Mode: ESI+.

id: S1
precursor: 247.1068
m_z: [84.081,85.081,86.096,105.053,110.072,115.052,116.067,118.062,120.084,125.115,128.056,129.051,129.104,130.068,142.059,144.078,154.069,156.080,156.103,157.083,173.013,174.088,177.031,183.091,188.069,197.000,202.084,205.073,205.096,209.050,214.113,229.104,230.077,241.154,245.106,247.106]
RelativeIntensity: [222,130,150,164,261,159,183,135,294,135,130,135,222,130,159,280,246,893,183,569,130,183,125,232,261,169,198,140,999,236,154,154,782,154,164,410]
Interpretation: Best ion formula, uncertain: C13H15N2O3+. Observed at 75 s.

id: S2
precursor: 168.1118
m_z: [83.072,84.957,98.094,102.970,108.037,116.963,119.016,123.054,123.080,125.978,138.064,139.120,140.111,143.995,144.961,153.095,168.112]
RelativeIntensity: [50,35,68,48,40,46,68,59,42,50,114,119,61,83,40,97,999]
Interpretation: Composition C8H14N3O+; not identified further. A better scan would help confirm this. Observed at 72 s.

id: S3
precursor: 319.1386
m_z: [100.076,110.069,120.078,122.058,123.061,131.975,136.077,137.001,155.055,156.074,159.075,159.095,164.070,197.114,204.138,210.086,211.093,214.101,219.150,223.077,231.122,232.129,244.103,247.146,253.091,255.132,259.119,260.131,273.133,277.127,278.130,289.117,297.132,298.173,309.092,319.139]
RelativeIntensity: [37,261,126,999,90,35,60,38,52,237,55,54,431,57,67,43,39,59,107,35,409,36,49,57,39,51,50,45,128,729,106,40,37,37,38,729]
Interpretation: C15H19N4O4+; most likely C15H18N4O4 as [M+H]+. No structure assigned. Likely class: Carboxylic acids and derivatives. Observed at 71 s.
Possible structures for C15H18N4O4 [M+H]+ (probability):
- CC(=O)c1cccn1CCC(=O)NC(Cc1cnc[nH]1)C(=O)O (in silico): 17%
- other: 83%
Assigned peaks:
- 155.055: C5H7N4O2+
- 159.075: C6H11N2O3+
- 164.070: C9H10NO2+
- 204.138: C13H18NO+
- 210.086: C9H12N3O3+
- 219.150: C13H19N2O+ (C2N2O3 lost)
- 231.122: C12H15N4O+ (C3H4O3 lost)
- 259.119: C13H15N4O2+ (C2H4O2 lost)
- 273.133: C14H17N4O2+ (CH2O2 lost)
- 277.127: C13H17N4O3+ (C2H2O lost)
- 319.139: C15H19N4O4+ precursor

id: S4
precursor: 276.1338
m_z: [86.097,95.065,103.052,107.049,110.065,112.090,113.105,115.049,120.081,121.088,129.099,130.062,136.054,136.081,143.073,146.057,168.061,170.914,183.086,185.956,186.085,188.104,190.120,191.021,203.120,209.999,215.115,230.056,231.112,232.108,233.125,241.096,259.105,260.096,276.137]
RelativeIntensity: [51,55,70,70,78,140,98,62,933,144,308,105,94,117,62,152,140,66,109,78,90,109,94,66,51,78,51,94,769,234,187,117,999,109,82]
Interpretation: C14H18N3O3+; most likely C14H17N3O3 as [M+H]+. No structure assigned. Observed at 72 s.
Assigned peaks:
- 86.097: C5H12N+
- 107.049: C7H7O+
- 115.049: C4H7N2O2+
- 120.081: C8H10N+
- 231.112: C13H15N2O2+ (CH3NO lost)
- 232.108: C12H14N3O2+ (C2H4O lost)
- 241.096: C14H13N2O2+ (H2O + NH3 lost)
- 259.105: C14H15N2O3+ (NH3 lost)
- 276.137: C14H18N3O3+ precursor

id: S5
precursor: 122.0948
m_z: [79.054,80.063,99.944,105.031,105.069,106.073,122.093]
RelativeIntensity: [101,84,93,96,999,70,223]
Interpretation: Neutral losses: NH3 to 105.069. Fragments with one fitting formula: 79.054 C6H7+. Observed at 74 s.

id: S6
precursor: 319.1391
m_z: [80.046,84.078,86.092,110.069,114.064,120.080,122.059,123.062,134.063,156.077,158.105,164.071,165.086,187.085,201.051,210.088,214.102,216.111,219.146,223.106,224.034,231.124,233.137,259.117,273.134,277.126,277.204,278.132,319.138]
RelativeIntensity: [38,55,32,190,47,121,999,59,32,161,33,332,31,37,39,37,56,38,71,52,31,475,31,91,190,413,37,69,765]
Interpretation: C15H19N4O4+; most likely C15H18N4O4 as [M+H]+. No structure assigned. Likely class: Carboxylic acids and derivatives. Observed at 72 s.
Possible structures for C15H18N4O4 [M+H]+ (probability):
- CC(=O)c1cccn1CCC(=O)NC(Cc1cnc[nH]1)C(=O)O (in silico): 17%
- other: 83%
Assigned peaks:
- 120.080: C8H10N+
- 122.059: C7H8NO+
- 156.077: C6H10N3O2+
- 164.071: C9H10NO2+
- 223.106: C11H15N2O3+ (C4H4N2O lost)
- 231.124: C12H15N4O+ (C3H4O3 lost)
- 259.117: C13H15N4O2+ (C2H4O2 lost)
- 273.134: C14H17N4O2+ (CH2O2 lost)
- 319.138: C15H19N4O4+ precursor

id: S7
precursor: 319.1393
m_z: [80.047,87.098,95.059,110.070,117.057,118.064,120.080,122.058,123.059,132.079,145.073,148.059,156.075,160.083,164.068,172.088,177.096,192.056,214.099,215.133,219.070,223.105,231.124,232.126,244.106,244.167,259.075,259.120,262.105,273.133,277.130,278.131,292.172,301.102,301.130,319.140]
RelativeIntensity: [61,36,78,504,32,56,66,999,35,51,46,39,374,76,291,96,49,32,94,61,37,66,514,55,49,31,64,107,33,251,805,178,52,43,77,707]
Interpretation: C15H19N4O4+; most likely C15H18N4O4 as [M+H]+. No structure assigned. Observed at 73 s.
Possible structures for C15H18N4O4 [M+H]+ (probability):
- CC(=O)c1cccn1CCC(=O)NC(Cc1cnc[nH]1)C(=O)O (in silico): 17%
- other: 83%
Assigned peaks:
- 95.059: C5H7N2+
- 118.064: C8H8N+
- 120.080: C8H10N+
- 132.079: C9H10N+
- 156.075: C6H10N3O2+
- 164.068: C7H8N4O+•
- 177.096: C5H13N4O3+
- 231.124: C12H15N4O+ (C3H4O3 lost)
- 244.106: C13H14N3O2+ (C2H5NO2 lost)
- 273.133: C14H17N4O2+ (CH2O2 lost)
- 301.130: C15H17N4O3+ (H2O lost)
- 319.140: C15H19N4O4+ precursor

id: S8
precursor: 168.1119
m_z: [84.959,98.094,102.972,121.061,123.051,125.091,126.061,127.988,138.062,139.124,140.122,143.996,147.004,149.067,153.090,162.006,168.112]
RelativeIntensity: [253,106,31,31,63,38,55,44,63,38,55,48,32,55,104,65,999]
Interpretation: Composition C8H14N3O+; not identified further. A better scan would help confirm this. Observed at 73 s.

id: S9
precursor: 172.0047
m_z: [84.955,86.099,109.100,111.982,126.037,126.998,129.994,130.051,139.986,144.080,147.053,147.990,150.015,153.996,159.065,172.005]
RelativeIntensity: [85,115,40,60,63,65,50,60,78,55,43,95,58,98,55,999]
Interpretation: Composition C6H6NO3S+; not identified further. A better scan would help confirm this. Observed at 77 s.

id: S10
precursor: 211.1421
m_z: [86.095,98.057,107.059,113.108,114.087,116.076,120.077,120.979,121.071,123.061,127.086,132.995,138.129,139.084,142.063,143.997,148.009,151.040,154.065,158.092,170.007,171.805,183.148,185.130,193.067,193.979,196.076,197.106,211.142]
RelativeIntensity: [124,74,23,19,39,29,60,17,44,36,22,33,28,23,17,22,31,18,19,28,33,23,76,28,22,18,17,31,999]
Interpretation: Neutral losses: C3H9NO2 to 120.077. Fragments with one fitting formula: 113.108 C6H13N2+. Observed at 71 s.

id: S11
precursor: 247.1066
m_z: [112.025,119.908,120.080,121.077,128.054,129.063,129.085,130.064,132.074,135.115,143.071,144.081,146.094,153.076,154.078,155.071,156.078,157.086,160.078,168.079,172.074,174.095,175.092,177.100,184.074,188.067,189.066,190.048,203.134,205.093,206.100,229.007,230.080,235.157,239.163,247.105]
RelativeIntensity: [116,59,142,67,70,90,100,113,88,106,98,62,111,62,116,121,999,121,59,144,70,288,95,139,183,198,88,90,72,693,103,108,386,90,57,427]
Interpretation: Best ion formula, uncertain: C13H15N2O3+. Observed at 78 s.
Assigned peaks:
- 120.080: C8H10N+
- 121.077: C7H9N2+
- 130.064: C9H8N+
- 143.071: C7H11O3+
- 144.081: C10H10N+
- 154.078: C12H10+•
- 155.071: C8H11O3+ (C5H4N2 lost)
- 168.079: C9H12O3+•
- 184.074: C12H10NO+ (CH5NO2 lost)
- 189.066: C10H9N2O2+ (C3H6O lost)
- 230.080: C13H12NO3+ (NH3 lost)
- 247.105: C13H15N2O3+ precursor

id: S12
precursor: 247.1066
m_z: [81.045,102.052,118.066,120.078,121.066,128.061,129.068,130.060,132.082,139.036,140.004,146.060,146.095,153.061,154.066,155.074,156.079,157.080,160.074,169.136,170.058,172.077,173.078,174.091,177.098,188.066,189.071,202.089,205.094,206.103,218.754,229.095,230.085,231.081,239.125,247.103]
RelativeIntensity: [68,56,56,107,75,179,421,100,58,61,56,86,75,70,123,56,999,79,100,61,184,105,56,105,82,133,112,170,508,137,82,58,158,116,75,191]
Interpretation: Best ion formula, uncertain: C13H15N2O3+. Observed at 77 s.

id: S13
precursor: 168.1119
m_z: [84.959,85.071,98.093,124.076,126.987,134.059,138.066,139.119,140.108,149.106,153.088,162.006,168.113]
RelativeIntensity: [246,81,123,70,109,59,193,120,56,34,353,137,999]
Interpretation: Composition C8H14N3O+; not identified further. A better scan would help confirm this. Observed at 73 s.

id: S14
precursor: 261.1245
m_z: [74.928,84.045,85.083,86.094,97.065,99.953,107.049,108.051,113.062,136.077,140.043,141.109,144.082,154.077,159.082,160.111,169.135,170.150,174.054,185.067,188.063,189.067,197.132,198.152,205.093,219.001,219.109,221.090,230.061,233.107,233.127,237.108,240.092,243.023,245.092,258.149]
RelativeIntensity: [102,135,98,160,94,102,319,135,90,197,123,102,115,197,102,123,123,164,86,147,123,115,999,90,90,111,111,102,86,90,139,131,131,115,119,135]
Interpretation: Fragments with one fitting formula: 97.065 C6H9O+, 84.045 C4H6NO+. Observed at 77 s.

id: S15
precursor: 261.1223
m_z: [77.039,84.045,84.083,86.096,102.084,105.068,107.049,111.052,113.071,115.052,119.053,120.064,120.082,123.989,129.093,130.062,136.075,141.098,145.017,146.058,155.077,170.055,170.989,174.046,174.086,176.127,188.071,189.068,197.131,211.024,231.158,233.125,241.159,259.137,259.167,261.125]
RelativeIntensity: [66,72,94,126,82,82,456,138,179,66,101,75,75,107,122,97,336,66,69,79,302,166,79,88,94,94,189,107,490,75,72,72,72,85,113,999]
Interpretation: Best ion formula, uncertain: C14H17N2O3+. Observed at 78 s.

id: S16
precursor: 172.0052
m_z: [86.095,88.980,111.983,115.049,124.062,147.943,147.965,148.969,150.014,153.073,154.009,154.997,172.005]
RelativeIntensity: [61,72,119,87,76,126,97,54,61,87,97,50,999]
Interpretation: Best ion formula, uncertain: C6H6NO3S+. A better scan would help confirm this. Observed at 78 s.

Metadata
Organism listed for the study: Homo sapiens
MS platform: maXis
Study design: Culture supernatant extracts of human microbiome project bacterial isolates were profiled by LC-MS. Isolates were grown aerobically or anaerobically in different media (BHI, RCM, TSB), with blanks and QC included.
Sample: material: culture supernatant; strain: Propionibacterium acnes HL050PA1; extract: SPE, 100% methanol elution; method: C18 reverse phase, positive ESI, maXis Impact HD; medium: reinforced clostridial medium; setting: anaerobic
Dataset: HMP cultures full set
Keywords: bacteria, cultures, gut
